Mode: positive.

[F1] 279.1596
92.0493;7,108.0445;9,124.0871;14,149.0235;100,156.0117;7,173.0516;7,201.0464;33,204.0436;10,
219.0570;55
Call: Likely Dibutyl phthalate, CCCCOC(=O)c1ccccc1C(=O)OCCCC or a close isomer (C16H22O4, [M+H]+). tR 4.1 min.

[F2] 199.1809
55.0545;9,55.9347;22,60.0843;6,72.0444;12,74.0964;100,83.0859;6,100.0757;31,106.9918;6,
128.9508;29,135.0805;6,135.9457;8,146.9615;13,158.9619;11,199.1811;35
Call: Likely formula C11H22N2O ([M+H]+, ion C11H23N2O+). A better scan would help confirm this. Confidence 0.91. tR 4.1 min.
Peak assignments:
  m/z 199.1811 C11H23N2O+ (precursor)
  m/z 100.0757 C5H10NO+ (loss of C6H13N)
  m/z 83.0859 C6H11+
  m/z 74.0964 C4H12N+
  m/z 72.0444 C3H6NO+
  m/z 55.0545 C4H7+
Possible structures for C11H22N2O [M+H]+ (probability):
  3-cyclohexyl-1,1-diethylurea, CCN(CC)C(=O)NC1CCCCC1, p=41%
  none of these, p=59%

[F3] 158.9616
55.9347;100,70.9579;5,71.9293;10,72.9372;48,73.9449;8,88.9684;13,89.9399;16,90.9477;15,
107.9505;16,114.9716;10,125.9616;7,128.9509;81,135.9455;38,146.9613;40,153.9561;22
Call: Reads as inorganic or metal-containing ion. Confidence 0.80. tR 4.1 min.

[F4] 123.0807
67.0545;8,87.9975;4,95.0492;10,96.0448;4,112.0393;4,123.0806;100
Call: Likely formula C8H10O ([M+H]+, ion C8H11O+). Confidence 0.79. tR 4.1 min.
Peak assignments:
  m/z 123.0806 C8H11O+ (precursor)
  m/z 95.0492 C6H7O+ (loss of C2H4)
  m/z 67.0545 C5H7+ (loss of C3H4O)
Possible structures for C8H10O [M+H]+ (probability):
  5-ethoxycyclohexa-1,2,4-triene, CCOC1=CC=C=CC1, p=21%
  1-prop-2-ynoxypenta-1,3-diene, C#CCOC=CC=CC, p=6%
  7-methylbicyclo[3.1.1]hept-2-en-6-one, CC1C2C=CCC1C2=O, p=6%
  none of these, p=67%

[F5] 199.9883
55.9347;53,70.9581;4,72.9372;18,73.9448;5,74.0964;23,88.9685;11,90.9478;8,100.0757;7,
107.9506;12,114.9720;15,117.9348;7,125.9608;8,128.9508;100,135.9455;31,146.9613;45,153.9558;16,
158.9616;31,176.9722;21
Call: Reads as inorganic or metal-containing ion. Confidence 0.80. tR 4.1 min.

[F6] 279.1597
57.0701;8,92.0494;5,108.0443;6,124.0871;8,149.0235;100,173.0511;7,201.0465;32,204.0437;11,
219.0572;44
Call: Likely Dibutyl phthalate, CCCCOC(=O)c1ccccc1C(=O)OCCCC or a close isomer (C16H22O4, [M+H]+). Class: Benzene and substituted derivatives. Confidence 0.76. tR 4.1 min.
Peak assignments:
  m/z 149.0235 C8H5O3+
  m/z 57.0701 C4H9+
Possible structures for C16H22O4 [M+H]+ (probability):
  Dibutyl phthalate, CCCCOC(=O)c1ccccc1C(=O)OCCCC, p=76%
  Diisobutyl phthalate, CC(C)COC(=O)c1ccccc1C(=O)OCC(C)C, p=6%
  none of these, p=18%

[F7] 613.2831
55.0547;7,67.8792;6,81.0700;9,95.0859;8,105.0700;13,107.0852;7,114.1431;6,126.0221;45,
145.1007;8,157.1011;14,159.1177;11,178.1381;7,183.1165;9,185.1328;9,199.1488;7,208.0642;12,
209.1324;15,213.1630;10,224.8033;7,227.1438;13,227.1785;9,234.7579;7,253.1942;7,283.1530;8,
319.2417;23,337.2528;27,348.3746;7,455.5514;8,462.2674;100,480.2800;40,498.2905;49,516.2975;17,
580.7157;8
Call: Composition C26H49N2O10S2+; not identified further. Confidence 0.97. tR 4.1 min.
Peak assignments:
  m/z 516.2975 C26H46NO7S+ (loss of H3NO3S)
  m/z 498.2905 C23H48NO6S2+
  m/z 283.1530 C15H23O5+
  m/z 253.1942 C19H25+
  m/z 227.1438 C16H19O+
  m/z 213.1630 C16H21+
  m/z 208.0642 C7H14NO4S+
  m/z 199.1488 C15H19+
  m/z 185.1328 C14H17+
  m/z 183.1165 C14H15+
  m/z 159.1177 C12H15+
  m/z 157.1011 C12H13+
  m/z 145.1007 C11H13+
  m/z 126.0221 C2H8NO3S+
  m/z 107.0852 C8H11+
  m/z 105.0700 C8H9+
  m/z 95.0859 C7H11+
  m/z 81.0700 C6H9+
  m/z 55.0547 C4H7+

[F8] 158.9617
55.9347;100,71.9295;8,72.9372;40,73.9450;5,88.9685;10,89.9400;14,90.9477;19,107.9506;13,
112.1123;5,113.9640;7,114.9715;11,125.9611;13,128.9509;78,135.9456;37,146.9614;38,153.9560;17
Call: Reads as inorganic or metal-containing ion. Confidence 0.80. tR 4.1 min.

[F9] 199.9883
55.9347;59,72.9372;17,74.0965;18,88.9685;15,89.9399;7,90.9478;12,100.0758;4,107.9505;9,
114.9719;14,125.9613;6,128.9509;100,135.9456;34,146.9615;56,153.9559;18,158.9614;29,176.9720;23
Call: Reads as inorganic or metal-containing ion. Confidence 0.80. tR 4.2 min.

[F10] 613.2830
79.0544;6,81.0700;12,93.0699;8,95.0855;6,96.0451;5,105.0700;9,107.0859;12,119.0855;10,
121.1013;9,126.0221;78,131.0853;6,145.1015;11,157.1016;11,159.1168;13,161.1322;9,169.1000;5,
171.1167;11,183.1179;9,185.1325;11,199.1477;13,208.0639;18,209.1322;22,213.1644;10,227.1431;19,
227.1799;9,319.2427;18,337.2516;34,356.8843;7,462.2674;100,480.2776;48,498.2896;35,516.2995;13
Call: Composition C26H49N2O10S2+; not identified further. Class: Steroids and steroid derivatives. Confidence 0.97. tR 4.2 min.
Peak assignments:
  m/z 516.2995 C26H46NO7S+ (loss of H3NO3S)
  m/z 227.1799 C17H23+
  m/z 227.1431 C16H19O+
  m/z 213.1644 C16H21+
  m/z 208.0639 C7H14NO4S+
  m/z 199.1477 C15H19+
  m/z 185.1325 C14H17+
  m/z 183.1179 C14H15+
  m/z 171.1167 C13H15+
  m/z 161.1322 C12H17+
  m/z 159.1168 C12H15+
  m/z 157.1016 C12H13+
  m/z 145.1015 C11H13+
  m/z 131.0853 C10H11+
  m/z 126.0221 C2H8NO3S+
  m/z 121.1013 C9H13+
  m/z 119.0855 C9H11+
  m/z 107.0859 C8H11+
  m/z 105.0700 C8H9+
  m/z 96.0451 C5H6NO+
  m/z 95.0855 C7H11+
  m/z 93.0699 C7H9+
  m/z 81.0700 C6H9+
  m/z 79.0544 C6H7+

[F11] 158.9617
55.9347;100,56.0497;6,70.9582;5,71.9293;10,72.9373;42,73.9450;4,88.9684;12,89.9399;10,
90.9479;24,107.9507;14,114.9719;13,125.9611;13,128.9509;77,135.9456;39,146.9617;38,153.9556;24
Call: Reads as inorganic or metal-containing ion. Confidence 0.80. tR 4.2 min.

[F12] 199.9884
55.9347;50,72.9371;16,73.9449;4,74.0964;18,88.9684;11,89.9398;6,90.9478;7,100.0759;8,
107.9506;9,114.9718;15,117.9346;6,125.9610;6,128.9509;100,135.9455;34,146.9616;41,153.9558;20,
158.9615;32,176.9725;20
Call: Reads as inorganic or metal-containing ion. Confidence 0.80. tR 4.2 min.

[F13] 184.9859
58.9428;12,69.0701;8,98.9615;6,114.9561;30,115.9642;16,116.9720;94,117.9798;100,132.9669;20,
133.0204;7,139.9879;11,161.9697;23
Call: Reads as inorganic or metal-containing ion. Confidence 0.80. tR 4.2 min.

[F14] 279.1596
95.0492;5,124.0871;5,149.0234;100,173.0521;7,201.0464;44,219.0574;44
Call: Tentatively Dibutyl phthalate, CCCCOC(=O)c1ccccc1C(=O)OCCCC or a related isomer (C16H22O4, [M+H]+). Confidence 0.51. tR 4.2 min.
Peak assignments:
  m/z 149.0234 C8H5O3+
  m/z 95.0492 C6H7O+
Possible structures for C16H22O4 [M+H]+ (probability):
  Dibutyl phthalate, CCCCOC(=O)c1ccccc1C(=O)OCCCC, p=51%
  Diisobutyl phthalate, CC(C)COC(=O)c1ccccc1C(=O)OCC(C)C, p=10%
  none of these, p=39%

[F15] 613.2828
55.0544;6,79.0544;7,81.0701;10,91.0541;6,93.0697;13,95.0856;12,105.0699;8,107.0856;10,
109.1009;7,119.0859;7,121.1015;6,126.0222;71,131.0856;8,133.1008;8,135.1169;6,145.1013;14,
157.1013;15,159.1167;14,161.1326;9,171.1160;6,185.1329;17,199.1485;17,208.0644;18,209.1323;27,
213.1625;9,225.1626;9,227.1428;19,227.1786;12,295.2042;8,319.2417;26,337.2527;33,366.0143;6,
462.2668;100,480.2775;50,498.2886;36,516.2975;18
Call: Tentatively 3-Sulfocholyltaurine, CC(CCC(=O)NCCS(=O)(=O)O)C1CCC2C3C(O)CC4CC(OS(=O)(=O)O)CCC4(C)C3CC(O)C12C or a related isomer (C26H45NO10S2, [M+NH4]+). Confidence 0.52. tR 4.3 min.
Peak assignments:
  m/z 516.2975 C26H46NO7S+ (loss of H3NO3S)
  m/z 295.2042 C13H31N2O3S+
  m/z 227.1786 C17H23+
  m/z 227.1428 C16H19O+
  m/z 208.0644 C7H14NO4S+
  m/z 199.1485 C15H19+
  m/z 185.1329 C14H17+
  m/z 171.1160 C13H15+
  m/z 161.1326 C12H17+
  m/z 159.1167 C12H15+
  m/z 157.1013 C12H13+
  m/z 145.1013 C11H13+
  m/z 135.1169 C10H15+
  m/z 133.1008 C10H13+
  m/z 131.0856 C10H11+
  m/z 126.0222 C2H8NO3S+
  m/z 121.1015 C9H13+
  m/z 119.0859 C9H11+
  m/z 109.1009 C8H13+
  m/z 107.0856 C8H11+
  m/z 105.0699 C8H9+
  m/z 95.0856 C7H11+
  m/z 93.0697 C7H9+
  m/z 91.0541 C7H7+
  m/z 81.0701 C6H9+
  m/z 79.0544 C6H7+
  m/z 55.0544 C4H7+
Possible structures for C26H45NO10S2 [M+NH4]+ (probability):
  3-Sulfocholyltaurine, CC(CCC(=O)NCCS(=O)(=O)O)C1CCC2C3C(O)CC4CC(OS(=O)(=O)O)CCC4(C)C3CC(O)C12C, p=26%
  CC(CCC(=O)NCCS(=O)(=O)O)C1CCC2C3C(OS(=O)(=O)O)CC4CC(O)CCC4(C)C3CC(O)C12C, p=16%
  none of these, p=58%

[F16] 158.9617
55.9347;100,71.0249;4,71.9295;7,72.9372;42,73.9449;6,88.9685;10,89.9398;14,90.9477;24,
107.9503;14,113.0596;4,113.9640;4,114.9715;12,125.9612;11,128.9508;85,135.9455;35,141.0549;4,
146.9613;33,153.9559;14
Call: Reads as inorganic or metal-containing ion. Confidence 0.80. tR 4.3 min.

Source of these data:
MS platform: Q Exactive
Sample metadata: run type: blank
Title: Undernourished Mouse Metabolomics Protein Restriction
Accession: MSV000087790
